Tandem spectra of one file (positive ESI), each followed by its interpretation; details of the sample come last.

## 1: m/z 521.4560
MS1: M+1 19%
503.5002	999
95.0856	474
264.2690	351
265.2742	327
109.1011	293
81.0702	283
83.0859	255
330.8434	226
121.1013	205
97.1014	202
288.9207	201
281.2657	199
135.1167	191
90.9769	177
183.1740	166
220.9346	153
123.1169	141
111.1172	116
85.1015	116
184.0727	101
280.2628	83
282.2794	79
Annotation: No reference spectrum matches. Formula: undetermined. Fragments with one fitting formula: 135.1167 C10H15+, 123.1169 C9H15+, 121.1013 C9H13+, 111.1172 C8H15+, 109.1011 C8H13+, 97.1014 C7H13+, 95.0856 C7H11+, 85.1015 C6H13+, 83.0859 C6H11+, 81.0702 C6H9+. Observed at 7.1 min. CE 25.

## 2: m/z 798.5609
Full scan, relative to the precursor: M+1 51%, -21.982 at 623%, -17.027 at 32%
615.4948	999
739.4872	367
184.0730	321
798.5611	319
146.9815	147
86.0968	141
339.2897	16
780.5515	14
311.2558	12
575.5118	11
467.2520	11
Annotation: Ion C42H82NNaO9P+, likely [M+Na]+ of C42H82NO9P; structure open. Estimated probability 0.74. Observed at 7.1 min. CE 25.
Peak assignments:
- m/z 86.0968 C5H12N+
- m/z 146.9815 C2H5NaO4P+
- m/z 615.4948 C37H68NaO5+
- m/z 739.4872 C39H73NaO9P+ (loss of C3H9N)
- m/z 798.5611 C42H82NNaO9P+ (precursor)

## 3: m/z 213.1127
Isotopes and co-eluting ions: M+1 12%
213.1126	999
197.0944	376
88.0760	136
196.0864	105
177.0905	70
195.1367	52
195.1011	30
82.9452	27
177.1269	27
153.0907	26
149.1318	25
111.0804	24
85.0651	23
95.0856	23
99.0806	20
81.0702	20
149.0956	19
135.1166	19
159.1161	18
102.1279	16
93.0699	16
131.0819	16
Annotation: Ion C12H13N4+, likely [M+H]+ of C12H12N4; structure open. Estimated probability 0.85. Observed at 7.1 min. CE 25.
Peak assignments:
- m/z 81.0702 C6H9+
- m/z 93.0699 C7H9+
- m/z 196.0864 C12H10N3+ (loss of NH3)
- m/z 197.0944 C12H11N3+•
- m/z 213.1126 C12H13N4+ (precursor)
Candidates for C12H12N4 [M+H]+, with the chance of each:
- carbazole-3,6,9-triamine, Nc1ccc2c(c1)c1cc(N)ccc1n2N (0.13)
- carbazole-2,7,9-triamine, Nc1ccc2c3ccc(N)cc3n(N)c2c1 (0.10)
- 5,10-dihydrophenazine-2,8-diamine, Nc1ccc2c(c1)Nc1cc(N)ccc1N2 (0.05)
- biphenylene-2,3,6,7-tetramine, Nc1cc2c(cc1N)-c1cc(N)c(N)cc1-2 (0.05)
- other (0.67)

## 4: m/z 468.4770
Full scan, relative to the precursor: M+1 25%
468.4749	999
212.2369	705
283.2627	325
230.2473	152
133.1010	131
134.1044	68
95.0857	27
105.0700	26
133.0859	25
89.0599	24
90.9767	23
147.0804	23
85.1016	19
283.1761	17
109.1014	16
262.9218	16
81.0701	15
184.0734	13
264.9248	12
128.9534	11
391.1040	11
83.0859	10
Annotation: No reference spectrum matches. Ranked ion formulas (unconfirmed): C30H62NO2+, score 0.87. Top candidate: [M+H]+ of C30H61NO2. Under C30H62NO2+: peaks explained: 283.2627 C18H35O2+, 230.2473 C14H32NO+, 212.2369 C14H30N+, 133.1010 C10H13+. Observed at 7.1 min. CE 25.

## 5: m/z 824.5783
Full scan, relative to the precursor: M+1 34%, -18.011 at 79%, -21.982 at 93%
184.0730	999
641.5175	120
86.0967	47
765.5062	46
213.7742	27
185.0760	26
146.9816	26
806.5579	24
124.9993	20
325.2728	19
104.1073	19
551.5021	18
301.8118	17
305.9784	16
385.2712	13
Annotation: Best ion formula, uncertain: C44H84NNaO9P+. Likely class: Glycerophospholipids. Another ion of the same compound would help confirm this. Estimated probability 0.87. Observed at 7.1 min. CE 25.
Peak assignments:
- m/z 86.0967 C5H12N+
- m/z 765.5062 C41H75NaO9P+ (loss of C3H9N)

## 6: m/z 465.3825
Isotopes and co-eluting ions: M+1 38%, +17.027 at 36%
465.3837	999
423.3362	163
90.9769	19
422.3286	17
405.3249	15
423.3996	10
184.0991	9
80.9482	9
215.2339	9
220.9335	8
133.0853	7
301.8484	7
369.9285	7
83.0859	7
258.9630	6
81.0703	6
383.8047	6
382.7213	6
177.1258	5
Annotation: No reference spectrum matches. Ranked ion formulas (unconfirmed): C31H49N2O+, score 0.52. Top candidate: [M+H]+ of C31H48N2O. Under C31H49N2O+: fragments: 423.3362 C28H43N2O+, 83.0859 C6H11+. Mass differences fit C3H6 to 423.3362. Observed at 7.1 min. CE 25.

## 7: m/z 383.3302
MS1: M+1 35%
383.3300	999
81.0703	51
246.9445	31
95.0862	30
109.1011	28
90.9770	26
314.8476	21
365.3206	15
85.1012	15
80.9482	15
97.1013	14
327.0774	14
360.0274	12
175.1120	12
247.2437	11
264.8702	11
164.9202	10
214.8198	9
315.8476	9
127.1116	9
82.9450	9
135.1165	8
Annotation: The ion is C27H43O+. This scan alone may not settle the call. Observed at 7.1 min. CE 25.

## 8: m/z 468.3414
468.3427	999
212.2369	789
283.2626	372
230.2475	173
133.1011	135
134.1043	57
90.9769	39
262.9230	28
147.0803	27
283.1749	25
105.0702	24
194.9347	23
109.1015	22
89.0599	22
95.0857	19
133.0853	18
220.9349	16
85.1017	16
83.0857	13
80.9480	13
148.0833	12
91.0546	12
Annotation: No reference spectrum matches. Ranked ion formulas (unconfirmed): C25H46N3O5+, score 0.18. Fragments with one fitting formula: 133.1011 C10H13+. The spectrum may be mixed. Observed at 7.1 min. CE 25.

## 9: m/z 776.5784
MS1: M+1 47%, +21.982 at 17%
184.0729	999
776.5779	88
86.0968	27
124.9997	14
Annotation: Ion C42H83NO9P+, likely [M+H]+ of C42H82NO9P; structure open. Likely class: Glycerophospholipids. Estimated probability 0.85. Observed at 7.1 min. CE 25.
Peak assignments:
- m/z 184.0729 C5H15NO4P+
- m/z 776.5779 C42H83NO9P+ (precursor)

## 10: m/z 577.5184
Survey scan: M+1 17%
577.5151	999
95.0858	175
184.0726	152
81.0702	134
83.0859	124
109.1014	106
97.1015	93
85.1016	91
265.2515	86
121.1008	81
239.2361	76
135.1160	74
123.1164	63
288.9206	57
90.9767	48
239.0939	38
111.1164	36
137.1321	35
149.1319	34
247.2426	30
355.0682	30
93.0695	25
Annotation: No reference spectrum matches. Formula: undetermined. Fragments with one fitting formula: 137.1321 C10H17+, 121.1008 C9H13+, 111.1164 C8H15+, 109.1014 C8H13+, 97.1015 C7H13+, 95.0858 C7H11+, 93.0695 C7H9+, 85.1016 C6H13+, 83.0859 C6H11+, 81.0702 C6H9+. Observed at 7.2 min. CE 25.

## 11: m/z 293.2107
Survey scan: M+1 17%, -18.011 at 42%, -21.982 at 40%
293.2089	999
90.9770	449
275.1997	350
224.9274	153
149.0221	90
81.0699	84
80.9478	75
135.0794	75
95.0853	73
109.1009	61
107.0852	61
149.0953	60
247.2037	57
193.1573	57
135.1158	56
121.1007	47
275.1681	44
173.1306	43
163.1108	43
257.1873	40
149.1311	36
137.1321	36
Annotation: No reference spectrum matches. Formula: undetermined. Fragments with one fitting formula: 137.1321 C10H17+, 109.1009 C8H13+, 107.0852 C8H11+, 95.0853 C7H11+, 81.0699 C6H9+. Observed at 7.2 min. CE 25.

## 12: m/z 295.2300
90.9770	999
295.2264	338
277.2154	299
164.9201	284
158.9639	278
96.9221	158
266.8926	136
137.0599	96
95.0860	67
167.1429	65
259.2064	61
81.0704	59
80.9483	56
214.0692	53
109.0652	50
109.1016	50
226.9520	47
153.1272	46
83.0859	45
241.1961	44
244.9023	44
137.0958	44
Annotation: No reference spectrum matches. Formula: undetermined. Fragments with one fitting formula: 95.0860 C7H11+, 81.0704 C6H9+. Observed at 7.2 min. CE 25.

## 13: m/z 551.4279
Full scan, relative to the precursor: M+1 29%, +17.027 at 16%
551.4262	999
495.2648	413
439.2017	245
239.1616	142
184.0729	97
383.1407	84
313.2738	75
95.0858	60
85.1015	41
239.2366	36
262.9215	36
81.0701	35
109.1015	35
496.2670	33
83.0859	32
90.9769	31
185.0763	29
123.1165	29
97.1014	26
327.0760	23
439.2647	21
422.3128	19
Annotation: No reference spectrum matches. Formula: undetermined. Fragments with one fitting formula: 123.1165 C9H15+, 109.1015 C8H13+, 97.1014 C7H13+, 95.0858 C7H11+, 85.1015 C6H13+, 83.0859 C6H11+, 81.0701 C6H9+. Observed at 7.2 min. CE 25.

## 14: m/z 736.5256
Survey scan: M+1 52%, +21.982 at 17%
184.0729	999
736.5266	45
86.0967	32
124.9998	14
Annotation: Probably PC O-34:6, C42H74NO7P, as [M+H]+. Another ion of the same compound would help confirm this. Estimated probability 0.86. Observed at 7.2 min. CE 25.
Peak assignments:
- m/z 184.0729 C5H15NO4P+
- m/z 736.5266 C42H75NO7P+ (precursor)

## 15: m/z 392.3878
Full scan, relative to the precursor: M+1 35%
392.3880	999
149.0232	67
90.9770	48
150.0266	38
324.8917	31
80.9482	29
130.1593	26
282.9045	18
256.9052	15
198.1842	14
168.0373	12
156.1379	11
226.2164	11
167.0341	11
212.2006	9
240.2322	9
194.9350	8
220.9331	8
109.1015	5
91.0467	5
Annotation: Ion C26H50NO+, likely [M+H]+ of C26H49NO; structure open. Observed at 7.2 min. CE 25.

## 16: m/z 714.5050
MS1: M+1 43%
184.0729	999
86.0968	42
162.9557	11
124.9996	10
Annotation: Ion C39H73NO8P+, likely [M+H]+ of C39H72NO8P; structure open. Likely class: Glycerophospholipids. Estimated probability 0.88. Observed at 7.2 min. CE 25.
Peak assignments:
- m/z 86.0968 C5H12N+
- m/z 184.0729 C5H15NO4P+

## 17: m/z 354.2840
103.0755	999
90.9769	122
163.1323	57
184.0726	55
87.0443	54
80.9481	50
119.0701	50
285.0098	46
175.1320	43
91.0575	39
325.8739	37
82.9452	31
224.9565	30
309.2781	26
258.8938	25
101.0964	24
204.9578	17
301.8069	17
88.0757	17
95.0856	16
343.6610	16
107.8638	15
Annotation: Best ion formula, uncertain: C17H40NO6+. Estimated probability 0.67. Observed at 7.2 min. CE 25.
Peak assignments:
- m/z 87.0443 C4H7O2+
- m/z 103.0755 C5H11O2+
- m/z 119.0701 C5H11O3+
- m/z 163.1323 C8H19O3+
Candidates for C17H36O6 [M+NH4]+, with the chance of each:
- CCCCOCCOCCOCOCCOCCOCCCC (0.33)
- other (0.67)

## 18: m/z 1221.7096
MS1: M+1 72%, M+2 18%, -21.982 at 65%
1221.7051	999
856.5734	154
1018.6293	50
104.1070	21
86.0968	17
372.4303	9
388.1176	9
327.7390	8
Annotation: Best ion formula, uncertain: C58H106N2NaO23+. Another ion of the same compound would help confirm this. Observed at 7.2 min. CE 25.

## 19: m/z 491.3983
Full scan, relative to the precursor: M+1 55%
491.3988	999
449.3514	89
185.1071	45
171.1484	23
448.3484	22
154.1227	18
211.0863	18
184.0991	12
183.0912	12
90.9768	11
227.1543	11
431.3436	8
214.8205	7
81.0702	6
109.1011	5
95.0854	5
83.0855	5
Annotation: Ion C33H51N2O+, likely [M+H]+ of C33H50N2O; structure open. Estimated probability 0.82. Observed at 7.3 min. CE 25.
Peak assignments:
- m/z 81.0702 C6H9+
- m/z 83.0855 C6H11+
- m/z 95.0854 C7H11+
- m/z 109.1011 C8H13+
- m/z 154.1227 C9H16NO+
- m/z 171.1484 C9H19N2O+
- m/z 183.0912 C12H11N2+
- m/z 184.0991 C12H12N2+•
- m/z 185.1071 C12H13N2+
- m/z 211.0863 C13H11N2O+
- m/z 227.1543 C15H19N2+
- m/z 431.3436 C30H43N2+ (loss of C3H8O)
- m/z 491.3988 C33H51N2O+ (precursor)
Candidates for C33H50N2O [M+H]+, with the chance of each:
- CCCCCCCCC=CCCCCCCCC(=O)Nc1ccc(N(c2ccccc2)C(C)C)cc1 (in silico) (0.13)
- other (0.87)

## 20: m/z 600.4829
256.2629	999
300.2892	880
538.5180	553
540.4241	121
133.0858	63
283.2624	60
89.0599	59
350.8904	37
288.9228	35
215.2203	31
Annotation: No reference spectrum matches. Formula: undetermined. Fragments with one fitting formula: 133.0858 C6H13O3+, 89.0599 C4H9O2+. The spectrum may be mixed. Observed at 7.3 min. CE 25.

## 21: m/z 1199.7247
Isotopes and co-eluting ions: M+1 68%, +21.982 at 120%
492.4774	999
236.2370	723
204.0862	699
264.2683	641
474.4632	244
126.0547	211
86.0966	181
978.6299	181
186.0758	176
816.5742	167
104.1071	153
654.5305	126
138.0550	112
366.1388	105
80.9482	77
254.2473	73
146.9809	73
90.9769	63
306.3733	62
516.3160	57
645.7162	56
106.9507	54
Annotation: Ion C58H107N2O23+, likely [M+H]+ of C58H106N2O23; structure open. Estimated probability 0.92. Observed at 7.3 min. CE 25.
Peak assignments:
- m/z 86.0966 C5H12N+
- m/z 104.1071 C5H14NO+
- m/z 126.0547 C6H8NO2+
- m/z 138.0550 C7H8NO2+
- m/z 186.0758 C8H12NO4+
- m/z 204.0862 C8H14NO5+
- m/z 236.2370 C16H30N+
- m/z 254.2473 C16H32NO+
- m/z 264.2683 C18H34N+
- m/z 366.1388 C14H24NO10+
- m/z 492.4774 C32H62NO2+
- m/z 516.3160 C26H46NO9+
Candidates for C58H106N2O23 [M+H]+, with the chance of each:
- Gb4Cer d18:1/14:0, CCCCCCCCCCCCCC=CC(O)C(COC1OC(CO)C(OC2OC(CO)C(OC3OC(CO)C(O)C(OC4OC(CO)C(O)C(O)C4NC(C)=O)C3O)C(O)C2O)C(O)C1O)NC(=O)CCCCCCCCCCCCC (0.06)
- CCCCCCCCCCCC=CC(O)C(COC1OC(CO)C(OC2OC(CO)C(OC3OC(CO)C(O)C(OC4OC(CO)C(O)C(O)C4NC(C)=O)C3O)C(O)C2O)C(O)C1O)NC(=O)CCCCCCCCCCCCCCC (in silico) (0.04)
- other (0.90)

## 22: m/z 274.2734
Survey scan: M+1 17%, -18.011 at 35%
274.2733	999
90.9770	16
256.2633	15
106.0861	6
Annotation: The ion is C16H36NO2+. Estimated probability 0.95. Observed at 7.3 min. CE 25.
Peak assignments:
- m/z 106.0861 C4H12NO2+
- m/z 256.2633 C16H34NO+ (loss of H2O)
- m/z 274.2733 C16H36NO2+ (precursor)
Candidates, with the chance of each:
- Palmitic acid, CCCCCCCCCCCCCCCC(=O)O as [M+NH4]+ (0.10)
- Lauryldiethanolamine, CCCCCCCCCCCCN(CCO)CCO as [M+H]+ (0.06)
- other (0.84)

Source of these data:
Species: Homo sapiens
Mass spectrometer: ABI Sciex 6600 TripleTOF
Genotype: wild type
Strain: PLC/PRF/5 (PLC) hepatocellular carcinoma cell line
Material: Cultured cells
Sample: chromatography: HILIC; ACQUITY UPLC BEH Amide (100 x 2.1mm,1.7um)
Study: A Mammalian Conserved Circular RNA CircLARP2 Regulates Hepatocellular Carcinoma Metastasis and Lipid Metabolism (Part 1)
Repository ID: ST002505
